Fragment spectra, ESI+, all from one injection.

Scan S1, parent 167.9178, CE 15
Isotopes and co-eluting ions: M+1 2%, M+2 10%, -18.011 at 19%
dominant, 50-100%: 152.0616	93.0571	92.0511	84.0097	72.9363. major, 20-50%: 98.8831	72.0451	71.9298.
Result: Likely inorganic or metal-containing ion. A better scan would help confirm this. tR 5.2 min.

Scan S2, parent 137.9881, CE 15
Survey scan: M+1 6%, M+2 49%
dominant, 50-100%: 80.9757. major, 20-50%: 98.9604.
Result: Likely inorganic or metal-containing ion. A better scan would help confirm this. tR 5.2 min.

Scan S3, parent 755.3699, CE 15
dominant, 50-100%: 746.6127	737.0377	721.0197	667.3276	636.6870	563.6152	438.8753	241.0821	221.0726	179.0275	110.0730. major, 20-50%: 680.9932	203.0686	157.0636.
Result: Likely multiply charged ion. Another ion of the same compound would help confirm this. The spectrum may be mixed. tR 5.3 min.

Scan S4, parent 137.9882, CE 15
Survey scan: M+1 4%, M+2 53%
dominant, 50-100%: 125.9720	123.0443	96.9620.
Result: Likely inorganic or metal-containing ion. A better scan would help confirm this. tR 5.4 min.

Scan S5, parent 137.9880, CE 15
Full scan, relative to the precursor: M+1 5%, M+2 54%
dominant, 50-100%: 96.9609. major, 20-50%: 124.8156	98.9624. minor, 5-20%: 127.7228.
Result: Likely inorganic or metal-containing ion. A better scan would help confirm this. tR 5.5 min.

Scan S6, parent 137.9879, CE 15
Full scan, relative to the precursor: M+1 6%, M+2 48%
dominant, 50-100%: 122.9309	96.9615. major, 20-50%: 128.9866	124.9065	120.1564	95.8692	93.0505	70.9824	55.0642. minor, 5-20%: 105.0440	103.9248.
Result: Likely inorganic or metal-containing ion. A better scan would help confirm this. tR 5.6 min.

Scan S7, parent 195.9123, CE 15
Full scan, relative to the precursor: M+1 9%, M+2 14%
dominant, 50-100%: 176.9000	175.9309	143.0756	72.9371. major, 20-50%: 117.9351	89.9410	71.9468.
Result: Likely inorganic or metal-containing ion. A better scan would help confirm this. tR 5.6 min.

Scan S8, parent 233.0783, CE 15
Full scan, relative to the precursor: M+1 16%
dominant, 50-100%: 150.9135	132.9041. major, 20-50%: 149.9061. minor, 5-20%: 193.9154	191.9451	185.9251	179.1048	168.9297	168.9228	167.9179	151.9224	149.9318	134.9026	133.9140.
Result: Likely inorganic or metal-containing ion. tR 5.6 min.

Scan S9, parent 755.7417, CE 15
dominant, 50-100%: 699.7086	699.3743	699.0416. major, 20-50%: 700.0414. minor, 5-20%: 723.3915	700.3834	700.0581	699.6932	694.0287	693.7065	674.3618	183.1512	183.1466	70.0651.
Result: Not annotated. The spectrum may be mixed. tR 5.7 min.

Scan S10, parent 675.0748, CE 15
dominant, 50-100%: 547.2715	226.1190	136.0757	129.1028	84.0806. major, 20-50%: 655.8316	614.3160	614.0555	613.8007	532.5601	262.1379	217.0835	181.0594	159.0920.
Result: Unknown. The spectrum may be mixed. tR 5.9 min.

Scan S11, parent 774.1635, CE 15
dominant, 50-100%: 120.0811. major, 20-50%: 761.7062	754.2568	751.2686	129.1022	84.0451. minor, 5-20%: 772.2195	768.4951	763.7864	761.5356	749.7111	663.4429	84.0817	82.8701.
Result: Unknown. The spectrum may be mixed. tR 6.1 min.

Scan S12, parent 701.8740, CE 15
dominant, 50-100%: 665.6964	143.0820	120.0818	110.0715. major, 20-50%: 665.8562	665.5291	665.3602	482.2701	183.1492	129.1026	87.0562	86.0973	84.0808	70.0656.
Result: Unassigned. The spectrum may be mixed. tR 6.2 min.

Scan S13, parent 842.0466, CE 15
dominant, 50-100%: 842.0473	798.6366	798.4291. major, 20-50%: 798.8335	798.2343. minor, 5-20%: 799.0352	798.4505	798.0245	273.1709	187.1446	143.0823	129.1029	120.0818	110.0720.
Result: Unknown. The spectrum may be mixed. tR 6.2 min.

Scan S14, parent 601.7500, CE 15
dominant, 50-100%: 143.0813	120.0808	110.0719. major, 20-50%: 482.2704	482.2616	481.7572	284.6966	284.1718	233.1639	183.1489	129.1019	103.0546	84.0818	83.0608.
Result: No annotation. The spectrum may be mixed. tR 6.2 min.

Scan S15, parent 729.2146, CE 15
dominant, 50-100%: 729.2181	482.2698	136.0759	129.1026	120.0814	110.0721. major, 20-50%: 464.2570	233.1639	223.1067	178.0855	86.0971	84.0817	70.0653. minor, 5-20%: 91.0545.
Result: Unassigned. The spectrum may be mixed. tR 6.2 min.

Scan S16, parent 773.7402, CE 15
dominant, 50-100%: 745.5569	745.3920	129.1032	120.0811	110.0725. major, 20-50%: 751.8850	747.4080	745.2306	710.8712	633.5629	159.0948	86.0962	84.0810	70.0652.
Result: Not annotated. The spectrum may be mixed. tR 6.3 min.

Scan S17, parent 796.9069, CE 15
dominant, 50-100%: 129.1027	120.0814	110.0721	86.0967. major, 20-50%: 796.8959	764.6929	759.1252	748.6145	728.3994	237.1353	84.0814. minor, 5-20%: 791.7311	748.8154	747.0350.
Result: No annotation. The spectrum may be mixed. tR 6.4 min.

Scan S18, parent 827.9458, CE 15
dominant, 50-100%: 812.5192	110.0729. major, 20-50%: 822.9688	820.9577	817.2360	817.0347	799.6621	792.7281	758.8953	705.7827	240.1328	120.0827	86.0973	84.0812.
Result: Unknown. The spectrum may be mixed. tR 6.4 min.

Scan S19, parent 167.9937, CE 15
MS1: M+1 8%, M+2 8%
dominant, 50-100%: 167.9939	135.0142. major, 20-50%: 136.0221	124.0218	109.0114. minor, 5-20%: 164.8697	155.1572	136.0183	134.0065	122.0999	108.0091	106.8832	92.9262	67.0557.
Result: Tentatively 2-Mercaptobenzothiazole, Sc1nc2ccccc2s1 (C7H5NS2, [M+H]+). tR 6.4 min.
Peak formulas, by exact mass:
- 167.9939: precursor
- 136.0221: C7H6NS+ loss of S
- 135.0142: C7H5NS+•
- 134.0065: C7H4NS+ loss of H2S
- 124.0218: C6H6NS+ loss of CS
- 109.0114: C6H5S+ loss of CHNS
Possible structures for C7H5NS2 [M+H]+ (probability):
- 58% 2-Mercaptobenzothiazole, Sc1nc2ccccc2s1
- 42% not listed

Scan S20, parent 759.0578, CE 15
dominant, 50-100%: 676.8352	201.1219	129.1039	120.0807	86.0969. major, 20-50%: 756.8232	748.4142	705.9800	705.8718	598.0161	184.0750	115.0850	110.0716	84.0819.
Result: Unknown. The spectrum may be mixed. tR 6.5 min.

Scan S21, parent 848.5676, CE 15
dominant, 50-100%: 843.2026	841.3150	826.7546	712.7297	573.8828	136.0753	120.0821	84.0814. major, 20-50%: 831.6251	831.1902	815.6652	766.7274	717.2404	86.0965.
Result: Unassigned. The spectrum may be mixed. tR 6.6 min.

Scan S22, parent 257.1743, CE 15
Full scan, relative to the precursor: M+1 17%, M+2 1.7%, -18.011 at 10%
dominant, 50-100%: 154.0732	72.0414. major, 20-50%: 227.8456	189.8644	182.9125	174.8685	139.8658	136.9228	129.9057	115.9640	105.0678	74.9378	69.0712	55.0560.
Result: Composition C14H25O4+; not identified further. A better scan would help confirm this. Some main peaks are unassigned, so the spectrum may be mixed. tR 7.1 min.

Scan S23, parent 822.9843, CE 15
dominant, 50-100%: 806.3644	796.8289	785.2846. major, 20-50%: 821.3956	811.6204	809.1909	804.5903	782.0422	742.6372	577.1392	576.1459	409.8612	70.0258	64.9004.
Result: No annotation. The spectrum may be mixed. tR 7.2 min.

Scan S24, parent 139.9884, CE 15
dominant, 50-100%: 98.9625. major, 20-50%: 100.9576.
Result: Likely inorganic or metal-containing ion. A better scan would help confirm this. The spectrum may be mixed. tR 7.3 min.

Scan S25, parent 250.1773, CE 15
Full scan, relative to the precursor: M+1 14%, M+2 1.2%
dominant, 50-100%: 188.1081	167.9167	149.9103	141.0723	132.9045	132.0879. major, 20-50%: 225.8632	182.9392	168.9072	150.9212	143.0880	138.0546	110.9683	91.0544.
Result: Not annotated. tR 7.4 min.

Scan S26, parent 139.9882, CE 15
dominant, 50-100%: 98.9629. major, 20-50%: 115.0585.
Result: Likely inorganic or metal-containing ion. A better scan would help confirm this. The spectrum may be mixed. tR 7.4 min.

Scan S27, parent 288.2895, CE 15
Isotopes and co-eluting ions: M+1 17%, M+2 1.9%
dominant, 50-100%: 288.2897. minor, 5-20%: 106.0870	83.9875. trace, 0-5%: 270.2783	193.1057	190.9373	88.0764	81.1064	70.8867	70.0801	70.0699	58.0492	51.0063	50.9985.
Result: Tentative composition C17H38NO2+. tR 7.4 min.

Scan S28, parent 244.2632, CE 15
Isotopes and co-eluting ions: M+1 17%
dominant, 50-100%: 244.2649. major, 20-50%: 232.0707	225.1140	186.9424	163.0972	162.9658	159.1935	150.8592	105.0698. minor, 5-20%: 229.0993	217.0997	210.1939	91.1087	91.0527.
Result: Tentative composition C15H34NO+. A better scan would help confirm this. Some main peaks are unassigned, so the spectrum may be mixed. tR 7.4 min.

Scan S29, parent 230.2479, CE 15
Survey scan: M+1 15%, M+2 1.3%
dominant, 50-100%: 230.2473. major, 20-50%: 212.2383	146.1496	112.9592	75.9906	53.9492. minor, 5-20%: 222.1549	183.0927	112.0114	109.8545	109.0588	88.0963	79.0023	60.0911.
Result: Tentative composition C14H32NO+. A better scan would help confirm this. Some main peaks are unassigned, so the spectrum may be mixed. tR 7.5 min.

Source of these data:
Acquired on: Waters SYNAPT G2-S
